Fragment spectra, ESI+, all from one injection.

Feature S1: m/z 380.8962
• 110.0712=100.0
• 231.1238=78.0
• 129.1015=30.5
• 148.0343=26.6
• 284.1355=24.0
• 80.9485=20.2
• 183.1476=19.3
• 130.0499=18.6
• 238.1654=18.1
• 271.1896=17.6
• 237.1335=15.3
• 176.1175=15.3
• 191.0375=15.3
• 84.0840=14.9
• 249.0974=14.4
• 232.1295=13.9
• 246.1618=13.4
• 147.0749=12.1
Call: By mass alone: 130.0499 C5H8NO3+, 110.0712 C5H8N3+. RT 0.2 min.

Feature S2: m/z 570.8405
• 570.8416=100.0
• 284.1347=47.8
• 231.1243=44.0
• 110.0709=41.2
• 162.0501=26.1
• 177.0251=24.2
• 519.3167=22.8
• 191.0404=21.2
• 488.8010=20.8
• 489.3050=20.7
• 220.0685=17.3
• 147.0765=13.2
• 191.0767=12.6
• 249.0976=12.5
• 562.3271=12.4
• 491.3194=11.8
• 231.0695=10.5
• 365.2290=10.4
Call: By mass alone: 147.0765 C5H11N2O3+, 110.0709 C5H8N3+. RT 0.3 min.

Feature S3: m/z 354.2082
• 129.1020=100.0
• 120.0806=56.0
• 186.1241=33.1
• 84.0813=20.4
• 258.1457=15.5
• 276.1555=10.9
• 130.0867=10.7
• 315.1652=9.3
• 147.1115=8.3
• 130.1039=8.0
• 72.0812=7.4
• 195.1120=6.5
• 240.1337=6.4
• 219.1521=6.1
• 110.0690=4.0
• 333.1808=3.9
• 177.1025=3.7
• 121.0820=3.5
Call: By mass alone: 120.0806 C8H10N+, 72.0812 C4H10N+. RT 0.4 min.

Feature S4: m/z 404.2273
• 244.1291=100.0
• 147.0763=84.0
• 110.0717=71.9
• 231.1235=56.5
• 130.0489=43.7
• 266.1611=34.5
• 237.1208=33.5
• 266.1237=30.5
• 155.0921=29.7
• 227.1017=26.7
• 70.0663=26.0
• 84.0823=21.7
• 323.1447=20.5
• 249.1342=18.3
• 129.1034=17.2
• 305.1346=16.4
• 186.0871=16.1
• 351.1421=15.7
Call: By mass alone: 147.0763 C5H11N2O3+, 110.0717 C5H8N3+. RT 0.5 min.

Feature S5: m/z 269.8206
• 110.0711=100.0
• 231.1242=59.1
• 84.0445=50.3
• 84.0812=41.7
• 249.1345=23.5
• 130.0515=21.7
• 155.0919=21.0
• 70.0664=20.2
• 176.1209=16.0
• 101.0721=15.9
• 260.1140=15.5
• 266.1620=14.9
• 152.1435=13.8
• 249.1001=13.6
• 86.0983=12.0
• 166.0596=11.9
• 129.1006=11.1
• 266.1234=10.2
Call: Not annotated. RT 0.6 min.

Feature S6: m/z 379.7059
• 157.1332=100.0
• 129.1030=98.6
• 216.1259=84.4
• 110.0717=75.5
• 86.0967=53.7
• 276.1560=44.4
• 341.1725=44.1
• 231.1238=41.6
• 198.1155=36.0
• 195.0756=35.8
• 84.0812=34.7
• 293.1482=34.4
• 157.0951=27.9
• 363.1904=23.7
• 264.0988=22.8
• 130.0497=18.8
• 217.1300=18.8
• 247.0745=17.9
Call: By mass alone: 157.1332 C8H17N2O+, 130.0497 C5H8NO3+, 110.0717 C5H8N3+, 86.0967 C5H12N+, 84.0812 C5H10N+. RT 0.6 min.

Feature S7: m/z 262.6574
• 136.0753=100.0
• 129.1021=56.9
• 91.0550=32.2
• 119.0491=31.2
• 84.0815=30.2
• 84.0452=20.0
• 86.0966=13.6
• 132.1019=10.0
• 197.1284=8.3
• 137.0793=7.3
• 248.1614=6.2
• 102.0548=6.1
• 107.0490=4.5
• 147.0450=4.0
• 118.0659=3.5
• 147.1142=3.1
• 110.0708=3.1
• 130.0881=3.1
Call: Not annotated. RT 0.7 min.

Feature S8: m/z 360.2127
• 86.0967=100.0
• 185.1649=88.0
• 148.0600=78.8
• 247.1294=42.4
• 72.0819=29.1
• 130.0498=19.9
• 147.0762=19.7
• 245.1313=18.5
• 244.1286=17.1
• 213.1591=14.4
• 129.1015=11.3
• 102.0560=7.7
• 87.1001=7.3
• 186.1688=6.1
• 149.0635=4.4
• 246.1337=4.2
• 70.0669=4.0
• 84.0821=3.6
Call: [M+H]+ of C16H29N3O6; a weak lead is Ile-Val-Glu, CCC(C)C(N)C(=O)NC(C(=O)NC(CCC(=O)O)C(=O)O)C(C)C or something close to it. RT 0.7 min.
Peaks:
86.0967 C5H12N+
130.0498 C5H8NO3+
147.0762 C5H11N2O3+
148.0600 C5H10NO4+
185.1649 C10H21N2O+
213.1591 C11H21N2O2+
244.1286 C10H18N3O4+
247.1294 C10H19N2O5+
Chance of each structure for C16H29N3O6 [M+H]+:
Leu-Val-Glu, CC(C)CC(N)C(=O)NC(C(=O)NC(CCC(=O)O)C(=O)O)C(C)C (0.18)
Ile-Val-Glu, CCC(C)C(N)C(=O)NC(C(=O)NC(CCC(=O)O)C(=O)O)C(C)C (0.09)
Val-Leu-Glu, CC(C)CC(NC(=O)C(N)C(C)C)C(=O)NC(CCC(=O)O)C(=O)O (0.04)
other (0.69)

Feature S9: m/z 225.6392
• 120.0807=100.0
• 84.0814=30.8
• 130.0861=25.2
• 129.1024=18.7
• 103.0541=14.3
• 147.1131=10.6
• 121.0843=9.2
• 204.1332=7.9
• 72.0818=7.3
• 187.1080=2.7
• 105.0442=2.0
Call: No annotation. RT 0.7 min.

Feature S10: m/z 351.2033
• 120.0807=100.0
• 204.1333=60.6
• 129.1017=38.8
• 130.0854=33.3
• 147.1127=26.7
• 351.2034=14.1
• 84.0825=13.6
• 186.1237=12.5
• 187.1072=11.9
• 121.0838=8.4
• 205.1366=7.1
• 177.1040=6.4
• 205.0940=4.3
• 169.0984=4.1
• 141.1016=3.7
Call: Likely phenylalanylglycyllysine, NCCCCC(NC(=O)CNC(=O)C(N)Cc1ccccc1)C(=O)O or a close isomer (C17H26N4O4, [M+H]+). RT 0.7 min.
Peaks:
120.0807 C8H10N+
130.0854 C6H12NO2+
147.1127 C6H15N2O2+
186.1237 C8H16N3O2+
187.1072 C8H15N2O3+
204.1333 C8H18N3O3+
205.0940 C6H13N4O4+
351.2034 C17H27N4O4+ (precursor)
Chance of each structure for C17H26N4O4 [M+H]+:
phenylalanylglycyllysine, NCCCCC(NC(=O)CNC(=O)C(N)Cc1ccccc1)C(=O)O (0.75)
other (0.25)

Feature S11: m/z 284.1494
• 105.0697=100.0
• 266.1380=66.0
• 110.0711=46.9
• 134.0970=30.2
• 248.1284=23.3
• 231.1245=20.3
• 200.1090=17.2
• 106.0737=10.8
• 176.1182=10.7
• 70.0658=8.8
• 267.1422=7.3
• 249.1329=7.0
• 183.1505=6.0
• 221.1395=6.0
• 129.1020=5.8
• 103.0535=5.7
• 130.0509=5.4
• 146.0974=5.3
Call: Tentative composition C14H22NO5+. This spectrum alone may not be enough to confirm it. RT 0.8 min.
Peaks:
70.0658 C4H8N+
103.0535 C8H7+
105.0697 C8H9+
134.0970 C9H12N+
231.1245 C14H17NO2+•
248.1284 C14H18NO3+
266.1380 C14H20NO4+
Chance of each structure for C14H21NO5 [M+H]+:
3,4,5,6-tetrahydroxy-2-(2-phenylethylamino)hexanal, O=CC(NCCc1ccccc1)C(O)C(O)C(O)CO (0.09)
OCC1OC(O)(CNCCc2ccccc2)C(O)C1O (in silico) (0.03)
OC1COC(O)(CNCCc2ccccc2)C(O)C1O (in silico) (0.03)
other (0.85)

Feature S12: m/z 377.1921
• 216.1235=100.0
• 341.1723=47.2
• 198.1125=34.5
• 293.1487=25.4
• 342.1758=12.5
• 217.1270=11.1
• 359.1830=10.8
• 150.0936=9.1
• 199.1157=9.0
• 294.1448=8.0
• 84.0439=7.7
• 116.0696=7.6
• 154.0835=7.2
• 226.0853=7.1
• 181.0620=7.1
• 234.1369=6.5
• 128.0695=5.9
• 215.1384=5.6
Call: Tentative composition C16H29N2O8+. This spectrum alone may not be enough to confirm it. RT 0.8 min.
Peaks:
84.0439 C4H6NO+
116.0696 C5H10NO2+
198.1125 C10H16NO3+
215.1384 C10H19N2O3+
216.1235 C10H18NO4+
293.1487 C15H21N2O4+

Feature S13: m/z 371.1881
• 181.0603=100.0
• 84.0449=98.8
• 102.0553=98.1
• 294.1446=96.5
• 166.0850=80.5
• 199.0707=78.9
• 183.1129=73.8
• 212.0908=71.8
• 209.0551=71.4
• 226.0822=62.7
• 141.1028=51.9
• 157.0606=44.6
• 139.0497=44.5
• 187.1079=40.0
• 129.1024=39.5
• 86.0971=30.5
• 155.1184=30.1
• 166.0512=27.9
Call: By mass alone: 157.0606 C6H9N2O3+, 102.0553 C4H8NO2+. RT 0.9 min.

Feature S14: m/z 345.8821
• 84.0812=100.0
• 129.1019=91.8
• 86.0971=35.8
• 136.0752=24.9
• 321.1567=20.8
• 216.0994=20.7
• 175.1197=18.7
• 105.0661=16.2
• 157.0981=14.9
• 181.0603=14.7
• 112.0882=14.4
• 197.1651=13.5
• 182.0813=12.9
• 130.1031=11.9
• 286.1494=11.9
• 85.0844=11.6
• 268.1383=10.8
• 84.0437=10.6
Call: By mass alone: 105.0661 C3H9N2O2+, 84.0812 C5H10N+. RT 0.9 min.

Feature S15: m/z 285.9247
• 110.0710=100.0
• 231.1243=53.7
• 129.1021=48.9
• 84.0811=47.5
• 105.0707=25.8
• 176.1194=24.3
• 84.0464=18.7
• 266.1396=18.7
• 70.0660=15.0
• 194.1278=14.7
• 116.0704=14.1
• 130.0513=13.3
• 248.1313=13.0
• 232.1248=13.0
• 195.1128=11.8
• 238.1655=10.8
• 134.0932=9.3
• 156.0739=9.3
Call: By mass alone: 84.0811 C5H10N+. RT 0.9 min.

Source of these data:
Source given for the study: food fermentation metagenome
Mass spectrometer: maXis
Preparation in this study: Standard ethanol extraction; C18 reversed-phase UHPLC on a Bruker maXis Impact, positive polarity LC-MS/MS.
Method: C18 RP-UHPLC, positive, maXis Impact
Extract: ethanol
Material: jack cheese
Food category: Cheese_cow_soft_not_bloomy
Dataset: GFOP - Food - Plate7 cheese
